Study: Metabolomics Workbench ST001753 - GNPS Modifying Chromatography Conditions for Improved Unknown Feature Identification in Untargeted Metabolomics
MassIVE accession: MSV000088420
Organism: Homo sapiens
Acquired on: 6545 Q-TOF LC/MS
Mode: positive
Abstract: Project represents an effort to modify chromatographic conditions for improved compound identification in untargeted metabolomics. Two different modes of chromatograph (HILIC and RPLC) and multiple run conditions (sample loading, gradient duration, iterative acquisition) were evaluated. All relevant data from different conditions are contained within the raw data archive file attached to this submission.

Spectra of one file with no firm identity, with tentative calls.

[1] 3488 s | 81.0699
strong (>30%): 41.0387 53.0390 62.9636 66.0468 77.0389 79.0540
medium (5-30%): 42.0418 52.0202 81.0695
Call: Tentative composition C6H9+.

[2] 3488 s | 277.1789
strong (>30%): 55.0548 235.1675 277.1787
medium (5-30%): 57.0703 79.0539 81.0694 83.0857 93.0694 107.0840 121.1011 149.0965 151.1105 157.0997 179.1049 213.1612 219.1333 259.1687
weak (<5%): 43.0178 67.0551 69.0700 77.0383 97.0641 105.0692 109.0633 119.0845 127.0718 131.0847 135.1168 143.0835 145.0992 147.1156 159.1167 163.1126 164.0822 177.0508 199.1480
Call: The ion is C17H25O3+.

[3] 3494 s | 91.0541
strong (>30%): 65.0389 [C5H5+] 91.0543 [C7H7+ (precursor)]
medium (5-30%): 41.0399 51.0240 62.9816 63.0236 [C5H3+]
Call: Tentative composition C7H7+. This spectrum alone may not be enough to confirm it. Estimated probability 0.83.

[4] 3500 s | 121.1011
strong (>30%): 67.0294 77.0387 [C6H5+] 79.0544 [C6H7+] 94.0400
medium (5-30%): 51.0229 [C4H3+] 52.0187 55.0552 65.0393 [C5H5+] 81.0691 [C6H9+] 91.0543 [C7H7+] 93.0697 [C7H9+] 103.0541 105.0696 [C8H9+] 106.0771 121.1010 [C9H13+ (precursor)]
weak (<5%): 62.9808 64.9784 67.0537 [C5H7+] 69.0449 77.0150 107.0837 119.0859
Call: The ion is C9H13+. Estimated probability 1.00.

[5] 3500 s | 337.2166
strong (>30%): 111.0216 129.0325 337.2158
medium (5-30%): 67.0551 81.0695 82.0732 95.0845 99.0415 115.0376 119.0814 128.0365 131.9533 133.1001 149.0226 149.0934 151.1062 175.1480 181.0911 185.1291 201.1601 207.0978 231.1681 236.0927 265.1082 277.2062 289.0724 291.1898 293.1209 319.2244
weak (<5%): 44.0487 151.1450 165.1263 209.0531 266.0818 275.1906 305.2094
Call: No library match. No confident formula. Fragments with one fitting formula: 119.0814 C4H11N2O2+, 81.0695 C6H9+.

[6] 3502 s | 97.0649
strong (>30%): 41.0395 [C3H5+] 43.0181 [C2H3O+] 55.9455
medium (5-30%): 55.0550 [C4H7+] 67.0552 68.9813 69.0711 77.0382 97.0631
weak (<5%): 43.0399 43.0550 54.9388 68.9611 81.0453
Call: Tentative composition C6H9O+. This spectrum alone may not be enough to confirm it. Estimated probability 0.73.

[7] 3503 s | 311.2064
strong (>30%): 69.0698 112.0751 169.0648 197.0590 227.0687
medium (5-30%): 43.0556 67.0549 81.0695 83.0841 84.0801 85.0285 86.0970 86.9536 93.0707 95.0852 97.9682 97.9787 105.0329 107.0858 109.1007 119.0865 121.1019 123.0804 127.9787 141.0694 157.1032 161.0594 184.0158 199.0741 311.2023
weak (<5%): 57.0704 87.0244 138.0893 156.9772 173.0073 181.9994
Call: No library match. No confident formula. Fragments with one fitting formula: 109.1007 C8H13+, 107.0858 C8H11+, 95.0852 C7H11+, 85.0285 C4H5O2+, 84.0801 C5H10N+, 81.0695 C6H9+, 69.0698 C5H9+.

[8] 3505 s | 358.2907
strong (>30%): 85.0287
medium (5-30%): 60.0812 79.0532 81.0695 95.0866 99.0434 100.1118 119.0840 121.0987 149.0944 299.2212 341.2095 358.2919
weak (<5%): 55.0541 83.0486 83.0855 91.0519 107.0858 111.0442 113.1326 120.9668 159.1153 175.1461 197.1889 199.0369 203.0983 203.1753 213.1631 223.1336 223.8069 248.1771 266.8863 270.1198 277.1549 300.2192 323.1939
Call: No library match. No confident formula. Fragments with one fitting formula: 100.1118 C6H14N+, 85.0287 C4H5O2+, 81.0695 C6H9+, 60.0812 C3H10N+. Often a marker: 85.0287 (the acylcarnitine marker); isomers are possible.

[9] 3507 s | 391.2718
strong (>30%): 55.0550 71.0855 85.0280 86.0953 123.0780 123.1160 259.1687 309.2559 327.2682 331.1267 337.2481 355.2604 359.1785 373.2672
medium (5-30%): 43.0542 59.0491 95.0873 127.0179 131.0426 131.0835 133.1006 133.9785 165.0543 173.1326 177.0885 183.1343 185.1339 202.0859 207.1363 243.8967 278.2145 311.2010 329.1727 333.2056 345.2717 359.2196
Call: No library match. No confident formula. Fragments with one fitting formula: 173.1326 C13H17+, 133.1006 C10H13+, 123.1160 C9H15+, 85.0280 C4H5O2+, 71.0855 C5H11+, 59.0491 C3H7O+, 43.0542 C3H7+.

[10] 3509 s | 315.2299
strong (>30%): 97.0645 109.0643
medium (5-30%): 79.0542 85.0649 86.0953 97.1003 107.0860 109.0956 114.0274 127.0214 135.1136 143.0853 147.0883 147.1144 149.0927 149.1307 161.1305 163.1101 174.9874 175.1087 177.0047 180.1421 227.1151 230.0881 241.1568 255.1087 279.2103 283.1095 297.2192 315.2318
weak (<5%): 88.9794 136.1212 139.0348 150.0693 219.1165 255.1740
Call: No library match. No confident formula. Precursor loses H2O to 297.2192. Fragments with one fitting formula: 143.0853 C11H11+, 109.0643 C7H9O+, 97.0645 C6H9O+, 85.0649 C5H9O+, 79.0542 C6H7+.

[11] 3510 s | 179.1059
strong (>30%): 57.0702 [C4H9+]
medium (5-30%): 41.0388 [C3H5+] 91.0535 [C7H7+] 95.0490 [C6H7O+] 95.0859 [C7H11+] 103.0513 105.0672 107.0504 109.0654 [C7H9O+] 120.0515 122.9881 123.1166 [C9H15+] 135.0799 [C9H11O+] 146.9864 148.9870 179.1053 [C11H15O2+ (precursor)]
weak (<5%): 43.0178 71.0480 79.9412 81.0711 91.1130 104.9967 109.0977 110.0571 119.9493 123.0451 137.0590 [C8H9O2+] 163.0710
Call: Likely formula C11H14O2 ([M+H]+, ion C11H15O2+). Estimated probability 0.86.
Ranked candidates for C11H14O2 [M+H]+: 4-tert-Butylbenzoic acid, CC(C)(C)c1ccc(C(=O)O)cc1 26%; none of these 74%

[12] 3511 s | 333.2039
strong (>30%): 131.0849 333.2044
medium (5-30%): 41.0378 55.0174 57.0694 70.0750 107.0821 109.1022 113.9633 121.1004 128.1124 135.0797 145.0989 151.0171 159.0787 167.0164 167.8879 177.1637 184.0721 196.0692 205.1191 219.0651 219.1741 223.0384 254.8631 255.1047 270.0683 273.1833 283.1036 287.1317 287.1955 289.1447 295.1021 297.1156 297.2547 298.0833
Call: Tentative composition C18H30NaO4+. This spectrum alone may not be enough to confirm it.

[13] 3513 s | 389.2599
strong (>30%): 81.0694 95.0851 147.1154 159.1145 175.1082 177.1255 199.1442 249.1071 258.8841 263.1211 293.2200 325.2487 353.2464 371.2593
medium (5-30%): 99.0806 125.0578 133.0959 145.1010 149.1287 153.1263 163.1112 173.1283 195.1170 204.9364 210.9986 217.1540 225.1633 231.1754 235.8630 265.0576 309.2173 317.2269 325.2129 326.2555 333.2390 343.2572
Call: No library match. No confident formula. Fragments with one fitting formula: 173.1283 C8H17N2O2+, 163.1112 C11H15O+, 145.1010 C11H13+, 99.0806 C6H11O+, 95.0851 C7H11+, 81.0694 C6H9+.

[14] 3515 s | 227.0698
strong (>30%): 141.0689 [C11H9+] 169.0628
medium (5-30%): 55.0183 [C3H3O+] 67.0548 70.9581 72.9368 84.9738 96.9736 110.9898 122.9879 197.0590 [C13H9O2+] 199.0728 227.0688 [C14H11O3+ (precursor)]
weak (<5%): 63.0223 69.0698 77.0386 [C6H5+] 83.0484 97.0656 109.0633 111.0443 [C6H7O2+] 115.0553 120.9730 126.9824 135.0405 137.0012 142.9771 151.0198 159.0385 171.1111 172.0859 177.0362 182.0927 198.0601
Call: Likely formula C14H10O3 ([M+H]+, ion C14H11O3+). Estimated probability 0.83.

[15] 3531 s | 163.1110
strong (>30%): 91.0539 [C7H7+] 105.0700 [C8H9+] 123.0807 [C8H11O+] 130.0777 [C10H10+•] 135.0796 [C9H11O+]
medium (5-30%): 41.0386 [C3H5+] 42.0350 51.0240 55.0189 61.0396 61.9274 77.0397 79.0541 [C6H7+] 91.0270 93.0708 95.0853 [C7H11+] 102.9529 103.0535 [C8H7+] 105.0317 107.0852 [C8H11+] 108.0561 115.0544 [C9H7+] 117.0697 [C9H9+] 119.0856 [C9H11+] 121.0648 [C8H9O+] 121.0978 128.0597 135.1122 148.0875
weak (<5%): 59.9284 65.0377 80.0526 95.0477 101.1153 122.0714 136.0728
Call: Tentative composition C11H15O+. Possibly formed in the source. Estimated probability 0.89.
